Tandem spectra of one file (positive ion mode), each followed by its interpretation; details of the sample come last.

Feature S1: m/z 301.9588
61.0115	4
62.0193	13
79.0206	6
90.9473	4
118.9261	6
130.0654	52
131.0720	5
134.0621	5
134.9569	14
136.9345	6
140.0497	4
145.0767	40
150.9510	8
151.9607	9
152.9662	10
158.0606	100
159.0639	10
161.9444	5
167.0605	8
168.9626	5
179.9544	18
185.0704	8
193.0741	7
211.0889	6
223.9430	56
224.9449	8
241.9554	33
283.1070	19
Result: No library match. No confident formula. Eluted at 4.4 min.

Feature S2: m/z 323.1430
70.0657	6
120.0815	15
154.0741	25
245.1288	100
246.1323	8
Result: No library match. Ranked ion formulas (unconfirmed): C16H23N2O3S+ 0.75. The first would be C16H22N2O3S as [M+H]+. If C16H23N2O3S+: assigned ions: 245.1288 C14H17N2O2+, 120.0815 C8H10N+, 70.0657 C4H8N+. Eluted at 4.6 min.

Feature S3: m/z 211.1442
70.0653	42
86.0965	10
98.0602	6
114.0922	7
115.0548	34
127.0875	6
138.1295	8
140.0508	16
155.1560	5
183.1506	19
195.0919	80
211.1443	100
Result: Ion formula C11H19N2O2+; adduct and structure open. Class: Carboxylic acids and derivatives. Eluted at 4.4 min.
Peak assignments: 70.0653 = C4H8N+ | 86.0965 = C5H12N+ | 98.0602 = C5H8NO+ | 114.0922 = C6H12NO+ (C5H7NO lost) | 115.0548 = C9H7+ (C2H12N2O2 lost) | 127.0875 = C6H11N2O+ (C5H8O lost) | 183.1506 = C10H19N2O+ (CO lost) | 211.1443 = C11H19N2O2+ (precursor)

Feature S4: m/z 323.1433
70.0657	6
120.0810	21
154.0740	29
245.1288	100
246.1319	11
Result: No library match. Ranked ion formulas (unconfirmed): C16H23N2O3S+ 0.28. Fragments with one fitting formula: 120.0810 C8H10N+, 70.0657 C4H8N+. Often a marker: 120.0810 (phenylalanine immonium); isomers are possible. Eluted at 4.6 min.

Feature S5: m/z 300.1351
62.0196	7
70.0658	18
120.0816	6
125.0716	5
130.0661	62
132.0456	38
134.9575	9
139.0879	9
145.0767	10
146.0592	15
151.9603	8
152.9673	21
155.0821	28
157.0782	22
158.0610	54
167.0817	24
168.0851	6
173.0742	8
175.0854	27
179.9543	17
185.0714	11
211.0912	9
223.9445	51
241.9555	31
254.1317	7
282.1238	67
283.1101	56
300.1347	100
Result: Ion C16H18N3O3+, likely [M+H]+ of C16H17N3O3; structure open. Eluted at 4.4 min.
Chance of each structure for C16H17N3O3 [M+H]+: O=C1C2CC3(O)c4ccccc4NC3N2C(=O)C2CCCN12 0.40 | something else 0.60
Peak assignments: 70.0658 = C4H8N+ | 120.0816 = C8H10N+ | 125.0716 = C6H9N2O+ | 130.0661 = C9H8N+ | 132.0456 = C8H6NO+ | 139.0879 = C7H11N2O+ | 145.0767 = C9H9N2+ | 155.0821 = C7H11N2O2+ | 158.0610 = C10H8NO+ | 167.0817 = C8H11N2O2+ | 185.0714 = C11H9N2O+ | 282.1238 = C16H16N3O2+ (H2O lost) | 283.1101 = C16H15N2O3+ (NH3 lost) | 300.1347 = C16H18N3O3+ (precursor)

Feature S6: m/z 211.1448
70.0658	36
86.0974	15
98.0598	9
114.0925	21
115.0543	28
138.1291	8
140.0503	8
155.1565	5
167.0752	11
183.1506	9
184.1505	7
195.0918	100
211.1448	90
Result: Ion formula C11H19N2O2+; adduct and structure open. Eluted at 4.4 min.

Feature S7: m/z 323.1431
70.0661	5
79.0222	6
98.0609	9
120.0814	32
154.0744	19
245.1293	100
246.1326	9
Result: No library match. Ranked ion formulas (unconfirmed): C16H23N2O3S+ 0.65. The first would be C16H22N2O3S as [M+H]+. If C16H23N2O3S+: main product ions: 245.1293 C14H17N2O2+, 120.0814 C8H10N+, 98.0609 C5H8NO+, 79.0222 C2H7OS+, 70.0661 C4H8N+. Eluted at 4.8 min.

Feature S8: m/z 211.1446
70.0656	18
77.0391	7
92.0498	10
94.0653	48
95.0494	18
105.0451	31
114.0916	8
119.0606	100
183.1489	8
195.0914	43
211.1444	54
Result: Ion formula C11H19N2O2+; adduct and structure open. Eluted at 4.3 min.

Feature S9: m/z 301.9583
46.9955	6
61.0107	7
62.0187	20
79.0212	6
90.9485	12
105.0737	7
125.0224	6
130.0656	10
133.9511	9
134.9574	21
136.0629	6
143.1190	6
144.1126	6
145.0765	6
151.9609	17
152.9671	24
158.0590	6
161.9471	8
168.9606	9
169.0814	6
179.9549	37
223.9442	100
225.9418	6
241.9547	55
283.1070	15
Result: Reads as inorganic or metal-containing ion. Eluted at 4.5 min.

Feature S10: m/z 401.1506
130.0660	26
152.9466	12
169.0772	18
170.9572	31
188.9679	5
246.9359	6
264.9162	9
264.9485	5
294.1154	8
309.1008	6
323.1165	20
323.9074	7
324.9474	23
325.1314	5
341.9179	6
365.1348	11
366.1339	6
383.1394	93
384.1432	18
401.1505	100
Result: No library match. No confident formula. Fragments with one fitting formula: 169.0772 C11H9N2+, 130.0660 C9H8N+. Often a marker: 130.0660 (indole methylene); isomers are possible. Eluted at 5.0 min.

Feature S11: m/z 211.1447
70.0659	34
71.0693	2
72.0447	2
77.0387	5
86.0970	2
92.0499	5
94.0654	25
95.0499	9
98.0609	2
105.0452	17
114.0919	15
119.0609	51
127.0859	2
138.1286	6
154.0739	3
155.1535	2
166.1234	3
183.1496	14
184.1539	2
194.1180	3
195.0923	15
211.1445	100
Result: Ion C11H19N2O2+, likely [M+H]+ of C11H18N2O2; structure open. Eluted at 4.2 min.
Chance of each structure for C11H18N2O2 [M+H]+: Cyclo(proline-leucine), CC(C)CC1NC(=O)C2CCCN2C1=O 0.30 | something else 0.70
Peak assignments: 70.0659 = C4H8N+ | 72.0447 = C3H6NO+ | 77.0387 = C6H5+ | 92.0499 = C6H6N+ | 94.0654 = C6H8N+ | 95.0499 = C6H7O+ | 105.0452 = C6H5N2+ | 114.0919 = C6H12NO+ (C5H7NO lost) | 138.1286 = C9H16N+ (C2H3NO2 lost) | 166.1234 = C10H16NO+ (CH3NO lost) | 183.1496 = C10H19N2O+ (CO lost) | 194.1180 = C11H16NO2+ (NH3 lost) | 211.1445 = C11H19N2O2+ (precursor)

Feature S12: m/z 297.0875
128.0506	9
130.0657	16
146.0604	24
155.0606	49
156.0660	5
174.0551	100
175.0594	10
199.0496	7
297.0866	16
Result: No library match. Ranked ion formulas (unconfirmed): C16H13N2O4+ 0.88. The first would be C16H12N2O4 as [M+H]+. If C16H13N2O4+: fragment formulas: 174.0551 C10H8NO2+, 155.0606 C10H7N2+, 146.0604 C9H8NO+, 130.0657 C9H8N+, 128.0506 C9H6N+. Eluted at 4.3 min.

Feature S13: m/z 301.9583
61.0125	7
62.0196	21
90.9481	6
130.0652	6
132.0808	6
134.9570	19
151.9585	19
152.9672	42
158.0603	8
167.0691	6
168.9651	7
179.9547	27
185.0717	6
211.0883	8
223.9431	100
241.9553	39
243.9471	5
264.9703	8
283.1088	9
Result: Reads as inorganic or metal-containing ion. Eluted at 4.5 min.

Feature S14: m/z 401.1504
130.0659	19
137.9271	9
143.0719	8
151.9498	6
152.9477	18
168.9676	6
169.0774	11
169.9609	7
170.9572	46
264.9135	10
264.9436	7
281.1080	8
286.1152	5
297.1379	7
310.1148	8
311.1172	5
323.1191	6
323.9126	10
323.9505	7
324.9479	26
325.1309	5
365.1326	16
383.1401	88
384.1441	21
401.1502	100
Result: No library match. No confident formula. Neutral losses: H2O to 383.1401. Fragments with one fitting formula: 169.0774 C11H9N2+, 130.0659 C9H8N+. Often a marker: 130.0659 (indole methylene); isomers are possible. Eluted at 5.0 min.

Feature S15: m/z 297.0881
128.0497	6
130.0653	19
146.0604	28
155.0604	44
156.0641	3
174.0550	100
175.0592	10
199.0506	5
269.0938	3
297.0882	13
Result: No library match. Ranked ion formulas (unconfirmed): C16H13N2O4+ 0.27. Fragments with one fitting formula: 130.0653 C9H8N+, 128.0497 C9H6N+. Often a marker: 130.0653 (indole methylene); isomers are possible. Eluted at 4.2 min.

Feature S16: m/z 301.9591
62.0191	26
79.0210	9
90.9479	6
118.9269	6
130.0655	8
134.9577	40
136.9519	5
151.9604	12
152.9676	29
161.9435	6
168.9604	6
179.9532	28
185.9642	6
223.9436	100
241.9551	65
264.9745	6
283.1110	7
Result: Reads as inorganic or metal-containing ion. Eluted at 4.7 min.

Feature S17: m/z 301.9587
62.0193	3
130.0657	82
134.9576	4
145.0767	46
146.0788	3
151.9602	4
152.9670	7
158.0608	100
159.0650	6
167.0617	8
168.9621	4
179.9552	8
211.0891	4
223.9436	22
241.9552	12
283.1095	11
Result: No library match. No confident formula. Eluted at 4.4 min.

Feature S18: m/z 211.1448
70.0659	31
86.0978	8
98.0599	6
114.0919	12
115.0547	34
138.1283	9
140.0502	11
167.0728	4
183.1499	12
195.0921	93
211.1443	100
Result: Ion formula C11H19N2O2+; adduct and structure open. Eluted at 4.4 min.

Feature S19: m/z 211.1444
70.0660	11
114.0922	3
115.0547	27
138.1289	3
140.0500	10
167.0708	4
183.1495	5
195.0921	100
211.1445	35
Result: Ion formula C11H19N2O2+; adduct and structure open. Much of the strong signal is not assigned to this ion. Eluted at 4.4 min.

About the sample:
Acquired on: ESI-qQTOF Impact II
Sample metadata: method: positive mode LC-MS/MS; run type: medium control; extract: ethyl acetate crude extract; medium: A1 medium
Data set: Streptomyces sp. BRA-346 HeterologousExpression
Tags: Marine Bacteria, Heterologous Expression, Epoxyketone peptides, Proteasome inhibitors, Metabolomics, NP3_MS_Workflow
